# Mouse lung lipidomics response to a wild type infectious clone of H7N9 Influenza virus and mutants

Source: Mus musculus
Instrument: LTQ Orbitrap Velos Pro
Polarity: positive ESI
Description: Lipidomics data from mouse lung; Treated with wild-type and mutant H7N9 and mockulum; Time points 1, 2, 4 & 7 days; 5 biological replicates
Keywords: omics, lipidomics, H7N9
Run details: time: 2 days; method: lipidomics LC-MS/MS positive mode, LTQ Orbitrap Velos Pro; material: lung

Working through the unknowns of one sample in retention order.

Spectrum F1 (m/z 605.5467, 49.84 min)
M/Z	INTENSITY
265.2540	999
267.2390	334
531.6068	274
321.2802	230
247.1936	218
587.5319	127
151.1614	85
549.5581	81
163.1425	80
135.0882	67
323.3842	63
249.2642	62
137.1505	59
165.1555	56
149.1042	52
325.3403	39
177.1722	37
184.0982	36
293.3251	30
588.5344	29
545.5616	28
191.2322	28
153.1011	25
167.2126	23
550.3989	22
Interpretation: Ion formula probably C39H73O4+.

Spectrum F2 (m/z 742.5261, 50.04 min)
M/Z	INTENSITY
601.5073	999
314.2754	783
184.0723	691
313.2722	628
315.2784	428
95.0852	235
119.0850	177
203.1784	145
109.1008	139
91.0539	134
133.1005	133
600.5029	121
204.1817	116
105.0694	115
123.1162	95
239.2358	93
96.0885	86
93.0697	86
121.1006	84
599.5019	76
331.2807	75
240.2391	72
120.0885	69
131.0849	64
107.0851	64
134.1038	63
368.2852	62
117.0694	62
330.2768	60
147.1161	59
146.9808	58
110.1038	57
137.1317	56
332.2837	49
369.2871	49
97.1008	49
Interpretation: Precursor loses C2H8NO4P to 601.5073. Small ions: 147.1161 C11H15+, 137.1317 C10H17+, 133.1005 C10H13+, 131.0849 C10H11+, 123.1162 C9H15+, 121.1006 C9H13+, 119.0850 C9H11+, 117.0694 C9H9+, 109.1008 C8H13+, 107.0851 C8H11+, 105.0694 C8H9+, 95.0852 C7H11+, 93.0697 C7H9+, 91.0539 C7H7+. No confident formula. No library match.

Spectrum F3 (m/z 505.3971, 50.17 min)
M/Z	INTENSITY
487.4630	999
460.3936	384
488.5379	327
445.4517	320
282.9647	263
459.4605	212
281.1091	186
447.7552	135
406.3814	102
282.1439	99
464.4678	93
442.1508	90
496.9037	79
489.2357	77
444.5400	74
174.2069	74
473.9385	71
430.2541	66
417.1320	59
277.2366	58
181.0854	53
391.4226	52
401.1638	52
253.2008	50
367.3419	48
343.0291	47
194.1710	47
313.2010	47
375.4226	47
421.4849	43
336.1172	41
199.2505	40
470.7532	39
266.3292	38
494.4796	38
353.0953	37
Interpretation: Ion formula probably C30H53N2O4+. This scan alone may not settle the call. Much of the strong signal is not assigned to this ion.

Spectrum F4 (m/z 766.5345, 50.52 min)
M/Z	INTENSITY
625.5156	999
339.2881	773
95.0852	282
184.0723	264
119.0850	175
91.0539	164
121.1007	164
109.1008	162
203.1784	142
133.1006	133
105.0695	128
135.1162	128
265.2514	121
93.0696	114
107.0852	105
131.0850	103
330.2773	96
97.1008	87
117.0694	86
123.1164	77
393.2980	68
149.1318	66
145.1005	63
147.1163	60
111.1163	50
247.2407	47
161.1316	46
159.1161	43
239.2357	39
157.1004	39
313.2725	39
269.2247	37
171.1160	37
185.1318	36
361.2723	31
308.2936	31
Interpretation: Composition C43H77NO8P+; not identified further.
Peak formulas, by exact mass: 91.0539 C7H7+ | 93.0696 C7H9+ | 95.0852 C7H11+ | 97.1008 C7H13+ | 105.0695 C8H9+ | 107.0852 C8H11+ | 109.1008 C8H13+ | 111.1163 C8H15+ | 117.0694 C9H9+ | 119.0850 C9H11+ | 121.1007 C9H13+ | 123.1164 C9H15+ | 131.0850 C10H11+ | 133.1006 C10H13+ | 135.1162 C10H15+ | 145.1005 C11H13+ | 147.1163 C11H15+ | 149.1318 C11H17+ | 159.1161 C12H15+ | 161.1316 C12H17+ | 184.0723 C5H15NO4P+ | 203.1784 C15H23+ | 247.2407 C18H31+ | 265.2514 C18H33O+ | 330.2773 C22H36NO+ | 339.2881 C21H39O3+ | 393.2980 C24H41O4+

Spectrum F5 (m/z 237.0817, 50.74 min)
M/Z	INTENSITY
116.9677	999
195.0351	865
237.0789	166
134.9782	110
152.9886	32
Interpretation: Likely calcium adduct ion: CaC8H21O3S+.

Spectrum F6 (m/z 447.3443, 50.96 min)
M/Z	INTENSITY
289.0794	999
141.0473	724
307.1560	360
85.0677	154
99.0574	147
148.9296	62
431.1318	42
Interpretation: Ion formula probably C28H47O4+. This scan alone may not settle the call. Much of the strong signal is not assigned to this ion.

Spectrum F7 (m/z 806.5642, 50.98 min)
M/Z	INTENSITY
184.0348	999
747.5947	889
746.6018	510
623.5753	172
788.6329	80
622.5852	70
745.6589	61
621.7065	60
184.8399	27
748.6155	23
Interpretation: Ion formula probably C46H81NO8P+.

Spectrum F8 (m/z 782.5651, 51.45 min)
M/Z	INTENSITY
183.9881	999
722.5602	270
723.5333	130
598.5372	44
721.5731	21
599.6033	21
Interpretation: Ion formula probably C44H81NO8P+.

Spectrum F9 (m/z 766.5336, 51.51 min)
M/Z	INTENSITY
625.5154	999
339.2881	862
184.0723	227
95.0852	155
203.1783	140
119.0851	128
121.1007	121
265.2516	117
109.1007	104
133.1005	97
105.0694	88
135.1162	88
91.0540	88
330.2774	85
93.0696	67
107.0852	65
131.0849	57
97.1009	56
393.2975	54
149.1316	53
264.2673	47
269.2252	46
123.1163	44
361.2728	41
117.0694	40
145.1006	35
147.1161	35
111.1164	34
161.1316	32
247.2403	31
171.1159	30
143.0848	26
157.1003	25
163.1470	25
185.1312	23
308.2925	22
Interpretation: Composition C43H77NO8P+; not identified further. Likely class: Glycerophospholipids.
Peak formulas, by exact mass: 91.0540 C7H7+ | 93.0696 C7H9+ | 95.0852 C7H11+ | 97.1009 C7H13+ | 105.0694 C8H9+ | 107.0852 C8H11+ | 109.1007 C8H13+ | 119.0851 C9H11+ | 121.1007 C9H13+ | 123.1163 C9H15+ | 131.0849 C10H11+ | 133.1005 C10H13+ | 135.1162 C10H15+ | 149.1316 C11H17+ | 184.0723 C5H15NO4P+ | 203.1783 C15H23+ | 264.2673 C18H34N+ | 265.2516 C18H33O+ | 269.2252 C20H29+ | 330.2774 C22H36NO+ | 339.2881 C21H39O3+ | 361.2728 C23H37O3+ | 393.2975 C24H41O4+

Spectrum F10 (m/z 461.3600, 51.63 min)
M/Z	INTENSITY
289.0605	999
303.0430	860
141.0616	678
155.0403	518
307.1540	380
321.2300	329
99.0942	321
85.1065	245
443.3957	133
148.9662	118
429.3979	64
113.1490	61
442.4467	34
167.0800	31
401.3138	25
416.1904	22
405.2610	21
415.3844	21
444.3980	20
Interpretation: Ion formula probably C29H49O4+. This scan alone may not settle the call. Much of the strong signal is not assigned to this ion.

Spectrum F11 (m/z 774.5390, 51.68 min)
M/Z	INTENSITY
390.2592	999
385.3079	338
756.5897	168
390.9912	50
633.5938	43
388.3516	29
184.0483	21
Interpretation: Composition C45H77NO7P+; not identified further. This scan alone may not settle the call.

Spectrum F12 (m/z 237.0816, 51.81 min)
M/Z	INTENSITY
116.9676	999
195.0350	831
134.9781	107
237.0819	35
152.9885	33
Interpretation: Likely calcium adduct ion: CaC8H21O3S+.

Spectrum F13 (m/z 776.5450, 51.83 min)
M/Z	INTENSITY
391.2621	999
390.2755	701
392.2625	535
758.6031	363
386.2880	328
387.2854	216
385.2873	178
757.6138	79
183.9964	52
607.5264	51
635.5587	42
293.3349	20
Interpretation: Ion formula probably C45H77NO7P+. What was isolated is the M+2 isotope of that ion.

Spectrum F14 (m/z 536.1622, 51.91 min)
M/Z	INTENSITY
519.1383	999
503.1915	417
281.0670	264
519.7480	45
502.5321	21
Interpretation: Reads as siloxane background ion. This scan alone may not settle the call.

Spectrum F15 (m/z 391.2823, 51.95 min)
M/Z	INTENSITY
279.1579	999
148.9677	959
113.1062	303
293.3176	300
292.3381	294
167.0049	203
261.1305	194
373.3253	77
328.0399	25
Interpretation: Ion formula probably C24H39O4+. Much of the strong signal is not assigned to this ion.

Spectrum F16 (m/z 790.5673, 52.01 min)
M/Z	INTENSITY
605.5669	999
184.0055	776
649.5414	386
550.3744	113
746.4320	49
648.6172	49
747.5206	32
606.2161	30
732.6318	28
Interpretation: Ion formula probably C44H82NNaO7P+. This ion alone may not settle the call.
